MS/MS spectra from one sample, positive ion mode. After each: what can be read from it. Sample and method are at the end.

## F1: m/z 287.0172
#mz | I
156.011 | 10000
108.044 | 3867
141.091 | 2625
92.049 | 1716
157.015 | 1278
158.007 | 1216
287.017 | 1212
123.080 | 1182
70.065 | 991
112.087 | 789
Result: Small ions: 70.065 C4H8N+. Formula: undetermined. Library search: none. tR 2.4 min.

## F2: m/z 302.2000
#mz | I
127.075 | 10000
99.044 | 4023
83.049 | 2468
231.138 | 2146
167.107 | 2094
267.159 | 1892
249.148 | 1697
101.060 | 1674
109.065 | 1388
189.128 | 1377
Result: Small ions: 83.049 C5H7O+. Formula: undetermined. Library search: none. tR 2.4 min.

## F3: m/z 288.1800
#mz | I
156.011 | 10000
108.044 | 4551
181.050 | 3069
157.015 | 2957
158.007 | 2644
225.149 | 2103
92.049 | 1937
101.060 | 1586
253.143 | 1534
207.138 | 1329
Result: Precursor loses H2O + NH3 to 253.143. Tentative composition C14H26NO5+. This scan alone may not settle the call. tR 2.4 min.

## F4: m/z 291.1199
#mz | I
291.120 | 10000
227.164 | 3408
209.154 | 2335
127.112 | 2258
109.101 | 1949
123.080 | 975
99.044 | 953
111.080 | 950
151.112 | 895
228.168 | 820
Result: Likely formula C14H20O5 ([M+Na]+, ion C14H20NaO5+). tR 2.4 min.

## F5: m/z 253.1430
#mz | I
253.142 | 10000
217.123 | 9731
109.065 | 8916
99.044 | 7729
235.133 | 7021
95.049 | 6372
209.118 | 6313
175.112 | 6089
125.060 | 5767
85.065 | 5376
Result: Precursor loses H2O to 235.133, 2 H2O to 217.123. Composition C14H21O4+; not identified further. This scan alone may not settle the call. tR 2.5 min.

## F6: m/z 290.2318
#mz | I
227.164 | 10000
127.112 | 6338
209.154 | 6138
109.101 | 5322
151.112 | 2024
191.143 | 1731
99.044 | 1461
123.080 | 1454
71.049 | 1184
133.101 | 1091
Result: Likely formula C15H28O4 ([M+NH4]+, ion C15H32NO4+). tR 2.5 min.

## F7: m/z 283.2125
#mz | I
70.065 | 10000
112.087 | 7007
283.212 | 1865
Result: Small ions: 70.065 C4H8N+. Often a marker: 70.065 (proline immonium); isomers are possible. Ranked ion formulas (unconfirmed): C14H27N4O2+ (87% of fragment height). Top candidate: [M+H]+ of C14H26N4O2. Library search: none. tR 2.5 min.

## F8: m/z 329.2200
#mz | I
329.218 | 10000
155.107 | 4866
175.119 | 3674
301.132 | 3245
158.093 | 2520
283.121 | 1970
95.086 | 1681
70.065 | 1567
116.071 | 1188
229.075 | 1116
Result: Tentative composition C15H29N4O4+. tR 2.5 min.

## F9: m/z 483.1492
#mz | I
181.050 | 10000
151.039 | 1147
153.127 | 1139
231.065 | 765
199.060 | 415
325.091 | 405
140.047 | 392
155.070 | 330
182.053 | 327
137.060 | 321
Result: Tentatively 4-Hydroxy-2-methoxyphenol 1-O-(6-O-syringoyl)glucoside, COc1cc(O)ccc1OC1OC(COC(=O)c2cc(OC)c(O)c(OC)c2)C(O)C(O)C1O or a related isomer (C22H26O12, [M+H]+). Class: Tannins. tR 2.5 min.
Chance of each structure for C22H26O12 [M+H]+: COc1cc(OC2OC(COC(=O)c3cc(OC)c(O)c(OC)c3)C(O)C(O)C2O)ccc1O, p=13%; 4-Hydroxy-2-methoxyphenol 1-O-(6-O-syringoyl)glucoside, COc1cc(O)ccc1OC1OC(COC(=O)c2cc(OC)c(O)c(OC)c2)C(O)C(O)C1O, p=7%; other, p=80%

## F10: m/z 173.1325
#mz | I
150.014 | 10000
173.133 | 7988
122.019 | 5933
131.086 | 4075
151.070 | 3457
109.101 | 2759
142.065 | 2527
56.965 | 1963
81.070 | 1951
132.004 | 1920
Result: Precursor loses C3H6 to 131.086. Tentative composition C13H17+. Much of the strong signal is not assigned to this ion. tR 2.5 min.

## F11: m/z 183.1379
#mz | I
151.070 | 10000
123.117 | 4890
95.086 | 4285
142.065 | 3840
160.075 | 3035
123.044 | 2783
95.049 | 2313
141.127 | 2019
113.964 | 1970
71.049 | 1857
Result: Precursor loses C2H2O to 141.127, C2H4O2 to 123.117. Likely formula C11H18O2 ([M+H]+, ion C11H19O2+). Much of the strong signal is not assigned to this ion. tR 2.5 min.

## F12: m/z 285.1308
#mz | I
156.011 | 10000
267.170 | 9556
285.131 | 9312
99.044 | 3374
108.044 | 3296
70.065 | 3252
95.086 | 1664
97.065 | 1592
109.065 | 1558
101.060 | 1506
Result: Small ions: 95.086 C7H11+, 70.065 C4H8N+. Often a marker: 70.065 (proline immonium); isomers are possible. Formula: undetermined. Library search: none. tR 2.5 min.

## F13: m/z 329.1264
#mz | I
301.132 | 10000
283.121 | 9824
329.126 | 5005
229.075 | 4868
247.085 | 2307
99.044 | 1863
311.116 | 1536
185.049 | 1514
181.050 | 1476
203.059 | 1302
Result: Reads as metal adduct ion. This scan alone may not settle the call. tR 2.5 min.

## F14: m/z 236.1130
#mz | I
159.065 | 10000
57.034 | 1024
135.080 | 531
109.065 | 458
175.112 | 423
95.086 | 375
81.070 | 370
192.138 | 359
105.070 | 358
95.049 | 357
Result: [M+NH4]+ of C9H14O6, probably triacetin, CC(=O)OCC(COC(C)=O)OC(C)=O. tR 2.6 min.
Chance of each structure for C9H14O6 [M+NH4]+: triacetin, CC(=O)OCC(COC(C)=O)OC(C)=O, p=78%; 1,1-diacetyloxypropan-2-yl acetate, CC(=O)OC(C)C(OC(C)=O)OC(C)=O, p=11%; other, p=11%

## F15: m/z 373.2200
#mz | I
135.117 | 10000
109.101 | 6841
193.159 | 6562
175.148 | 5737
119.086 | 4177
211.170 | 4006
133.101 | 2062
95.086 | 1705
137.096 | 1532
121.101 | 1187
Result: Likely formula C19H32O7 ([M+H]+, ion C19H33O7+). Class: Fatty Acyls. tR 2.6 min.
Chance of each structure for C19H32O7 [M+H]+: CC1=CC(=O)CC(C)(C)C1CCC(C)OC1OC(CO)C(O)C(O)C1O, p=12%; other, p=88%

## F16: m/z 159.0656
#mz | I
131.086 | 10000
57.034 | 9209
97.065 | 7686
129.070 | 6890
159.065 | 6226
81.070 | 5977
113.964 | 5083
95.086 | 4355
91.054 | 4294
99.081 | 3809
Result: Tentative composition C7H11O4+. May be an in-source fragment. Much of the strong signal is not assigned to this ion. tR 2.6 min.

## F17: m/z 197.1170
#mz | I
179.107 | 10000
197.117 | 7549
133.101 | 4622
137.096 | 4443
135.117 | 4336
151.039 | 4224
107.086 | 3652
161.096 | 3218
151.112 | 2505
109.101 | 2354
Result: Precursor loses H2O to 179.107, 2 H2O to 161.096, CH2O2 to 151.112, C2H4O2 to 137.096. [M+H]+ of C11H16O3, probably Loliolide, CC1(C)CC(O)CC2(C)OC(=O)C=C12. Class: Benzofurans. tR 2.6 min.
Chance of each structure for C11H16O3 [M+H]+: Loliolide, CC1(C)CC(O)CC2(C)OC(=O)C=C12, p=81%; other, p=19%

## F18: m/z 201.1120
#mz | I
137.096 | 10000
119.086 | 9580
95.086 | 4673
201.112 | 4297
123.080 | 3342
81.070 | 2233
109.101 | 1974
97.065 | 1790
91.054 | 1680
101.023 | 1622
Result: Precursor loses CH2O2 + H2O to 137.096. Likely formula C10H16O4 ([M+H]+, ion C10H17O4+). tR 2.6 min.

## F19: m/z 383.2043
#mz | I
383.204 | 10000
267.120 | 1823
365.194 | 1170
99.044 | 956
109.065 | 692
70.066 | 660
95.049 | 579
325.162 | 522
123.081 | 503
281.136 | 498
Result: Precursor loses H2O to 365.194. Small ions: 70.066 C4H8N+. Often a marker: 70.066 (proline immonium); isomers are possible. Formula: undetermined. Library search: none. tR 2.6 min.

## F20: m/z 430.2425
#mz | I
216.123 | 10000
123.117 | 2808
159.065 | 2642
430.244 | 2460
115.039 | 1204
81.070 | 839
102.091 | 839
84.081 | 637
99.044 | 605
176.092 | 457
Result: [M+H]+ of C21H35NO8, probably COC(=O)CCC(=O)OCCN1C(C)(C)CC(OC(=O)CCC(=O)OC)CC1(C)C. Class: Carboxylic acids and derivatives. tR 2.6 min.
Chance of each structure for C21H35NO8 [M+H]+: COC(=O)CCC(=O)OCCN1C(C)(C)CC(OC(=O)CCC(=O)OC)CC1(C)C, p=78%; other, p=22%

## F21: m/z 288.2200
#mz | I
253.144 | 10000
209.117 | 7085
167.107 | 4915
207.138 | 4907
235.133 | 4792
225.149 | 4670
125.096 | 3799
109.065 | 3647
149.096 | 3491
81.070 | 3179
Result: Small ions: 81.070 C6H9+. Formula: undetermined. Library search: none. tR 2.6 min.

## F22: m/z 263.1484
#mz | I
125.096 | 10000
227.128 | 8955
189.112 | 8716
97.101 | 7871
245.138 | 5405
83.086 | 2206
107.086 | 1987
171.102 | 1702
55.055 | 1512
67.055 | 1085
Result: Precursor loses H2O to 245.138, 2 H2O to 227.128, C6H12O6 to 83.086. Probably MG 9:1;O2, C12H22O6, as [M+H]+. tR 2.6 min.

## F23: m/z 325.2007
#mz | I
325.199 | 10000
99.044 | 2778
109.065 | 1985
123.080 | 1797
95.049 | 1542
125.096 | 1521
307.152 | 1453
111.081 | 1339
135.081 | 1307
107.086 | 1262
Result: Small ions: 107.086 C8H11+, 95.049 C6H7O+. Formula: undetermined. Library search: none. tR 2.7 min.

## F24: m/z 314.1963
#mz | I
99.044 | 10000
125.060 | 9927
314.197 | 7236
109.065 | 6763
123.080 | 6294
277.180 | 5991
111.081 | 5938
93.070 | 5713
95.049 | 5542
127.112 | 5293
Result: Likely formula C16H24O5 ([M+NH4]+, ion C16H28NO5+). tR 2.7 min.

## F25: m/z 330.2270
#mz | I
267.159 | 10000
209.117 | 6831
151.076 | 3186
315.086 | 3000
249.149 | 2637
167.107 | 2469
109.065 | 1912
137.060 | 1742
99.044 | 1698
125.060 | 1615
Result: Likely formula C17H28O5 ([M+NH4]+, ion C17H32NO5+). tR 2.7 min.
Chance of each structure for C17H28O5 [M+NH4]+: Arteether, CCOC1OC2OC3(C)CCC4C(C)CCC(C1C)C24OO3, p=22%; other, p=78%

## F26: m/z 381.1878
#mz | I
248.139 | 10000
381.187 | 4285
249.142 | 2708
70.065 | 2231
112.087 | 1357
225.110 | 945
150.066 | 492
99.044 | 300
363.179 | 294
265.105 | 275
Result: Small ions: 70.065 C4H8N+. Often a marker: 70.065 (proline immonium); isomers are possible. Formula: undetermined. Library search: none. tR 2.7 min.

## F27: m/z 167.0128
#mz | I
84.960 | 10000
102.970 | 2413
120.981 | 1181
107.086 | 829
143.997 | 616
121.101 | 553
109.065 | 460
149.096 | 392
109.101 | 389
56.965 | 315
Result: Reads as inorganic or metal-containing ion. tR 2.7 min.

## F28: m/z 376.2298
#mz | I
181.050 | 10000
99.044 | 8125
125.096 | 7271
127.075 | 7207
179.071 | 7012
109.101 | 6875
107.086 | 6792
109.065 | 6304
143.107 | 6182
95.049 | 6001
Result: Small ions: 143.107 C8H15O2+, 109.101 C8H13+, 107.086 C8H11+. Ranked ion formulas (unconfirmed): C16H35NNaO7+ (96% of fragment height). Top candidate: [M+Na]+ of C16H35NO7. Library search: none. tR 2.7 min.

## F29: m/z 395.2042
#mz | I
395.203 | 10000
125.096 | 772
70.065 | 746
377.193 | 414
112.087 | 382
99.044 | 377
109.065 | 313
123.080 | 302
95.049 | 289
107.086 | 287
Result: Precursor loses H2O to 377.193. Small ions: 107.086 C8H11+, 70.065 C4H8N+. Often a marker: 70.065 (proline immonium); isomers are possible. Formula: undetermined. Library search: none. tR 2.8 min.

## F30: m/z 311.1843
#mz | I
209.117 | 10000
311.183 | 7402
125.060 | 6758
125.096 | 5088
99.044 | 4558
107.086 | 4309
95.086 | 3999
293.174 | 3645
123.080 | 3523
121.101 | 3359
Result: Precursor loses H2O to 293.174. Small ions: 107.086 C8H11+, 95.086 C7H11+. Formula: undetermined. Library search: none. tR 2.8 min.

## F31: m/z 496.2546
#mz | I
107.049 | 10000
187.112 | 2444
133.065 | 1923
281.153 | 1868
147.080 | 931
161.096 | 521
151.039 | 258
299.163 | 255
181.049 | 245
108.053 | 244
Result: Tentatively OCC1OC(OC(CCc2ccc(O)cc2)CC(O)CCc2ccc(O)cc2)C(O)C(O)C1O or a related isomer (C25H34O9, [M+NH4]+). tR 2.8 min.
Chance of each structure for C25H34O9 [M+NH4]+: OCC1OC(OC(CCc2ccc(O)cc2)CC(O)CCc2ccc(O)cc2)C(O)C(O)C1O, p=52%; OCC1OC(OC(CCc2ccc(O)cc2)C(O)CCCc2ccc(O)cc2)C(O)C(O)C1O, p=6%; other, p=42%

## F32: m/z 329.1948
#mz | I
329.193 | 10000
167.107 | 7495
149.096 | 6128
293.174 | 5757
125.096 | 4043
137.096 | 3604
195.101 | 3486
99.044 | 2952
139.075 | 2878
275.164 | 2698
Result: Precursor loses 2 H2O to 293.174, 3 H2O to 275.164. Ranked ion formulas (unconfirmed): C17H29O6+ (100% of fragment height). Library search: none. tR 2.9 min.

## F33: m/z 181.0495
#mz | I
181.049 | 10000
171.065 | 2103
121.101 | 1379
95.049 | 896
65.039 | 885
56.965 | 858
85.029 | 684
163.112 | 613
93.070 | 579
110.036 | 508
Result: Precursor loses C3H2O3 to 95.049. Tentatively Syringic acid, COc1cc(C(=O)O)cc(OC)c1O (C9H10O5, [M+H-H2O]+). tR 2.9 min.
Chance of each structure for C9H10O5 [M+H-H2O]+: Syringic acid, COc1cc(C(=O)O)cc(OC)c1O, p=56%; 3-Hydroxy-4,5-dimethoxybenzoic acid, COc1cc(C(=O)O)cc(O)c1OC, p=5%; other, p=39%

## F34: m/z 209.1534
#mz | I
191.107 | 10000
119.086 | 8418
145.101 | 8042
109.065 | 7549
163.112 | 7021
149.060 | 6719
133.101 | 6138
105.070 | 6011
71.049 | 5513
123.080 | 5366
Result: Precursor loses C2H6O to 163.112. Likely formula C13H20O2 ([M+H]+, ion C13H21O2+). tR 2.9 min.
Chance of each structure for C13H20O2 [M+H]+: CC(=O)C=CC12OC1(C)CCCC2(C)C, p=4%; CC(=O)C=CC1C(C)=CC(O)CC1(C)C, p=4%; CC(=O)C=CC1C(C)=CCC(O)C1(C)C, p=4%; other, p=88%

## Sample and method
Species: Homo sapiens
MS platform: Q Exactive
Extract: ethanol-water (9:1)
Method: C18 positive ESI, Q Exactive
Clinical group: healthy
Material: anal region
Data set: Amerindians UrbanizationGradient
